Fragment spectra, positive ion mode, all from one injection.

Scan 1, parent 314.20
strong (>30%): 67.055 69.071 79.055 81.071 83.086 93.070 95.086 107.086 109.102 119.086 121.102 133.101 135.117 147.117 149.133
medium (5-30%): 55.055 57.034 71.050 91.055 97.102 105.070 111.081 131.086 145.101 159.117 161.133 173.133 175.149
Small ions: 161.133 C12H17+, 149.133 C11H17+, 147.117 C11H15+, 135.117 C10H15+, 133.101 C10H13+, 119.086 C9H11+, 111.081 C7H11O+, 109.102 C8H13+, 107.086 C8H11+, 105.070 C8H9+, 97.102 C7H13+, 95.086 C7H11+, 93.070 C7H9+, 91.055 C7H7+, 83.086 C6H11+, 81.071 C6H9+, 79.055 C6H7+. Often a marker: 91.055 (benzyl or tropylium); isomers are possible. It comes off at 336 s.

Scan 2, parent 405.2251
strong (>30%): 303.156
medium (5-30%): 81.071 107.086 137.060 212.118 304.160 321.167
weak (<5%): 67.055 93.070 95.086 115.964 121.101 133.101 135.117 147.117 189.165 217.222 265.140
Small ions: 107.086 C8H11+, 81.071 C6H9+. It comes off at 346 s.

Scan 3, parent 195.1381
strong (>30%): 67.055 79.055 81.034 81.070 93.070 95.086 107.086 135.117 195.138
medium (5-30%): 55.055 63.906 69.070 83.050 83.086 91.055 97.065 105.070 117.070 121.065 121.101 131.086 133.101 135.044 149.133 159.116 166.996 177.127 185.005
Small ions: 149.133 C11H17+, 135.117 C10H15+, 133.101 C10H13+, 121.065 C8H9O+, 107.086 C8H11+, 105.070 C8H9+, 97.065 C6H9O+, 95.086 C7H11+, 93.070 C7H9+, 91.055 C7H7+, 83.086 C6H11+, 83.050 C5H7O+, 81.070 C6H9+, 81.034 C5H5O+, 79.055 C6H7+, 69.070 C5H9+. Often a marker: 91.055 (benzyl or tropylium); isomers are possible. It comes off at 349 s.

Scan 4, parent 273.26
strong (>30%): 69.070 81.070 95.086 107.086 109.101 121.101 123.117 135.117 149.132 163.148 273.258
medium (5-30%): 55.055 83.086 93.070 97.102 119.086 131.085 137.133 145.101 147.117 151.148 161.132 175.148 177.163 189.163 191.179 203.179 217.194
Small ions: 97.102 C7H13+, 83.086 C6H11+, 81.070 C6H9+, 69.070 C5H9+, 55.055 C4H7+. It comes off at 355 s.

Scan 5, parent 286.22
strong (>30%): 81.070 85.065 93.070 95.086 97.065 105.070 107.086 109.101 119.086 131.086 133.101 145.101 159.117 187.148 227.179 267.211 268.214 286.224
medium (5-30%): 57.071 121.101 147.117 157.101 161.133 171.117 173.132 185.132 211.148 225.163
Small ions: 109.101 C8H13+, 97.065 C6H9O+, 95.086 C7H11+, 85.065 C5H9O+, 81.070 C6H9+. It comes off at 399 s.

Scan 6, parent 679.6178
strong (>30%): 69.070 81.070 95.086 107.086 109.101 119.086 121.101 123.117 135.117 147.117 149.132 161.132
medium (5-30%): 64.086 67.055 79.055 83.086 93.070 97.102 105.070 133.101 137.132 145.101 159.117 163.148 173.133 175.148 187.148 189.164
Small ions: 173.133 C13H17+, 163.148 C12H19+, 161.132 C12H17+, 159.117 C12H15+, 149.132 C11H17+, 147.117 C11H15+, 145.101 C11H13+, 137.132 C10H17+, 135.117 C10H15+, 133.101 C10H13+, 123.117 C9H15+, 119.086 C9H11+, 109.101 C8H13+, 107.086 C8H11+, 105.070 C8H9+, 97.102 C7H13+, 95.086 C7H11+, 93.070 C7H9+, 83.086 C6H11+, 81.070 C6H9+, 79.055 C6H7+, 69.070 C5H9+, 67.055 C5H7+. It comes off at 496 s.

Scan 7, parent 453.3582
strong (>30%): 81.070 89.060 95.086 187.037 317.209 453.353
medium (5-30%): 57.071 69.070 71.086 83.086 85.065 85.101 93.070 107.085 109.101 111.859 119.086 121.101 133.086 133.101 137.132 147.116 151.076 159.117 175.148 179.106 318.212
Small ions: 159.117 C12H15+, 151.076 C9H11O2+, 133.101 C10H13+, 133.086 C6H13O3+, 119.086 C9H11+, 109.101 C8H13+, 107.085 C8H11+, 95.086 C7H11+, 93.070 C7H9+, 89.060 C4H9O2+, 85.101 C6H13+, 85.065 C5H9O+, 83.086 C6H11+, 81.070 C6H9+, 71.086 C5H11+, 69.070 C5H9+. Often a marker: 89.060 (polyethylene glycol unit); isomers are possible. It comes off at 511 s.

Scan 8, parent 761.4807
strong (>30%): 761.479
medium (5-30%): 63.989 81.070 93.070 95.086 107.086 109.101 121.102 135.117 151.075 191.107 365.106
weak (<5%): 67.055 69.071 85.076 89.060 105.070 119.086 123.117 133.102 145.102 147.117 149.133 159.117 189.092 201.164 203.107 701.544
Small ions: 159.117 C12H15+, 149.133 C11H17+, 147.117 C11H15+, 145.102 C11H13+, 135.117 C10H15+, 133.102 C10H13+, 123.117 C9H15+, 119.086 C9H11+, 109.101 C8H13+, 107.086 C8H11+, 105.070 C8H9+, 95.086 C7H11+, 93.070 C7H9+, 89.060 C4H9O2+, 85.076 C4H9N2+, 81.070 C6H9+, 67.055 C5H7+. Often a marker: 89.060 (polyethylene glycol unit); isomers are possible. It comes off at 514 s.

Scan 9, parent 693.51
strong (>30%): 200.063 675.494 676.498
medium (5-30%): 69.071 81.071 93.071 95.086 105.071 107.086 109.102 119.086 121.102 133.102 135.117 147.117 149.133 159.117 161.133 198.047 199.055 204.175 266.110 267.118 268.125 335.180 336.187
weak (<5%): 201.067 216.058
Small ions: 161.133 C12H17+, 159.117 C12H15+, 147.117 C11H15+, 135.117 C10H15+, 133.102 C10H13+, 119.086 C9H11+, 109.102 C8H13+, 107.086 C8H11+. It comes off at 529 s.

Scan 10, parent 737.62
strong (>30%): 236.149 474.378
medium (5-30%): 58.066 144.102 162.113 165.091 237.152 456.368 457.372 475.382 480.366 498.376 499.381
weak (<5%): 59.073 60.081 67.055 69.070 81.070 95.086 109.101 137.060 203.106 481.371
Small ions: 162.113 C7H16NO3+, 144.102 C7H14NO2+, 58.066 C3H8N+. It comes off at 557 s.

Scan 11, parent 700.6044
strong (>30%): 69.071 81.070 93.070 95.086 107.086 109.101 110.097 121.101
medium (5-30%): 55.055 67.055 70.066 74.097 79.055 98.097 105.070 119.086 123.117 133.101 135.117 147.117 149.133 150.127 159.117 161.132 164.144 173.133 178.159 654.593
Small ions: 173.133 C13H17+, 164.144 C11H18N+, 161.132 C12H17+, 159.117 C12H15+, 149.133 C11H17+, 147.117 C11H15+, 135.117 C10H15+, 133.101 C10H13+, 123.117 C9H15+, 119.086 C9H11+, 110.097 C7H12N+, 109.101 C8H13+, 107.086 C8H11+, 105.070 C8H9+, 98.097 C6H12N+, 95.086 C7H11+, 93.070 C7H9+, 81.070 C6H9+, 79.055 C6H7+, 74.097 C4H12N+, 70.066 C4H8N+, 67.055 C5H7+. It comes off at 584 s.

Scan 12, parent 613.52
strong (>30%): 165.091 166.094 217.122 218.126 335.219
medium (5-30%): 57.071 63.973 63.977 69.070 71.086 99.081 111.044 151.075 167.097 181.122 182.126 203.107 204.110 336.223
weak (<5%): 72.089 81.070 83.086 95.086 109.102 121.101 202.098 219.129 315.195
Small ions: 111.044 C6H7O2+, 99.081 C6H11O+, 71.086 C5H11+, 69.070 C5H9+, 57.071 C4H9+. It comes off at 609 s.

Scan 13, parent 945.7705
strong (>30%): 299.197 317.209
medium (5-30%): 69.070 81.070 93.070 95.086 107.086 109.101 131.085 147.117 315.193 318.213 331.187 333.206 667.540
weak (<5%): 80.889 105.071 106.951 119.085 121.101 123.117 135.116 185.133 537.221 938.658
Small ions: 147.117 C11H15+, 131.085 C10H11+, 109.101 C8H13+, 107.086 C8H11+, 95.086 C7H11+, 93.070 C7H9+, 81.070 C6H9+, 69.070 C5H9+. It comes off at 615 s.

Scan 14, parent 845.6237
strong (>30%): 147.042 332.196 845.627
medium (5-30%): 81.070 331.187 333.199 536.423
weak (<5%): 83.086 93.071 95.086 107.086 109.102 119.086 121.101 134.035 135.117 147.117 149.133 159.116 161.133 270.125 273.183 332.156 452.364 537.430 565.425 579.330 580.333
Small ions: 95.086 C7H11+, 81.070 C6H9+. It comes off at 619 s.

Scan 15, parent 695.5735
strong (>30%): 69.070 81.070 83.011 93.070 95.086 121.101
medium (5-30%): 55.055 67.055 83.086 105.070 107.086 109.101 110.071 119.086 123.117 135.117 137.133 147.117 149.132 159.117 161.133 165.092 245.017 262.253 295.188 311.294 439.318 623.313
Small ions: 161.133 C12H17+, 159.117 C12H15+, 149.132 C11H17+, 147.117 C11H15+, 137.133 C10H17+, 135.117 C10H15+, 123.117 C9H15+, 119.086 C9H11+, 110.071 C5H8N3+, 109.101 C8H13+, 107.086 C8H11+, 105.070 C8H9+, 95.086 C7H11+, 93.070 C7H9+, 83.086 C6H11+, 81.070 C6H9+, 69.070 C5H9+, 67.055 C5H7+, 55.055 C4H7+. It comes off at 620 s.

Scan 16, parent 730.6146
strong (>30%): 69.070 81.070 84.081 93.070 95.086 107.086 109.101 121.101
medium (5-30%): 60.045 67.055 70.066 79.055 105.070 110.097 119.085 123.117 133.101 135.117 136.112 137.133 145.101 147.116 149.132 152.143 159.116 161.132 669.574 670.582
Small ions: 161.132 C12H17+, 159.116 C12H15+, 152.143 C10H18N+, 149.132 C11H17+, 145.101 C11H13+, 137.133 C10H17+, 136.112 C9H14N+, 135.117 C10H15+, 133.101 C10H13+, 123.117 C9H15+, 119.085 C9H11+, 110.097 C7H12N+, 109.101 C8H13+, 107.086 C8H11+, 105.070 C8H9+, 95.086 C7H11+, 93.070 C7H9+, 84.081 C5H10N+, 81.070 C6H9+, 79.055 C6H7+, 70.066 C4H8N+, 69.070 C5H9+, 67.055 C5H7+, 60.045 C2H6NO+. Often a marker: 84.081 (lysine or pipecolate immonium); isomers are possible. It comes off at 623 s.

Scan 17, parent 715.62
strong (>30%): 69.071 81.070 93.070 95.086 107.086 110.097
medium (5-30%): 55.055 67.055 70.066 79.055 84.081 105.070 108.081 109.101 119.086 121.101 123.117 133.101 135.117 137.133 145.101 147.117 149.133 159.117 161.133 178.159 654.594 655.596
Small ions: 161.133 C12H17+, 159.117 C12H15+, 149.133 C11H17+, 147.117 C11H15+, 145.101 C11H13+, 137.133 C10H17+, 135.117 C10H15+, 133.101 C10H13+, 123.117 C9H15+, 119.086 C9H11+, 110.097 C7H12N+, 109.101 C8H13+, 108.081 C7H10N+, 107.086 C8H11+, 105.070 C8H9+, 95.086 C7H11+, 93.070 C7H9+, 84.081 C5H10N+, 81.070 C6H9+, 79.055 C6H7+, 69.071 C5H9+, 67.055 C5H7+. It comes off at 625 s.

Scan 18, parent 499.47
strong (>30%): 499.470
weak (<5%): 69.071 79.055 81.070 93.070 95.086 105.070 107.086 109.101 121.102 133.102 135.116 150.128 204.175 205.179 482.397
Small ions: 150.128 C10H16N+, 133.102 C10H13+, 109.101 C8H13+, 107.086 C8H11+, 105.070 C8H9+, 95.086 C7H11+, 93.070 C7H9+, 81.070 C6H9+, 79.055 C6H7+, 69.071 C5H9+. It comes off at 635 s.

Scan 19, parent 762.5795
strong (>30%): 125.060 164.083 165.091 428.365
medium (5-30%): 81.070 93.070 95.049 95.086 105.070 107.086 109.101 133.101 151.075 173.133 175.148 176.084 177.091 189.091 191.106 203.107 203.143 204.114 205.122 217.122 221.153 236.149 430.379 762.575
Small ions: 173.133 C13H17+, 133.101 C10H13+, 125.060 C7H9O2+, 109.101 C8H13+, 107.086 C8H11+, 105.070 C8H9+, 95.086 C7H11+, 95.049 C6H7O+, 93.070 C7H9+, 81.070 C6H9+. It comes off at 636 s.

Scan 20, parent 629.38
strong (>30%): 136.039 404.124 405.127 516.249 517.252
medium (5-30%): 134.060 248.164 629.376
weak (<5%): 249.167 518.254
[M+H]+ of C38H49N3O5, probably Bemotrizinol, CCCCC(CC)COc1ccc(-c2nc(-c3ccc(OC)cc3)nc(-c3ccc(OCC(CC)CCCC)cc3O)n2)c(O)c1. What was isolated is the M+1 isotope of that ion. Estimated probability 0.77. It comes off at 644 s.

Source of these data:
Source: Euphorbiaceae
Acquired on: Q-Exactive Plus
Preparation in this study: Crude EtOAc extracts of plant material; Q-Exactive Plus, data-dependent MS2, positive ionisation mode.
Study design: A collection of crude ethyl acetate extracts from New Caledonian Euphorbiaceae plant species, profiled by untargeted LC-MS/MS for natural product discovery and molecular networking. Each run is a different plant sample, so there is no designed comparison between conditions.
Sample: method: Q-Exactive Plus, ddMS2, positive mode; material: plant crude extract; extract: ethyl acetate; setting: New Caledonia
Data set: New Caledonian Euphorbiaceae part1
Tags: euphorbiaceae, new-caledonia
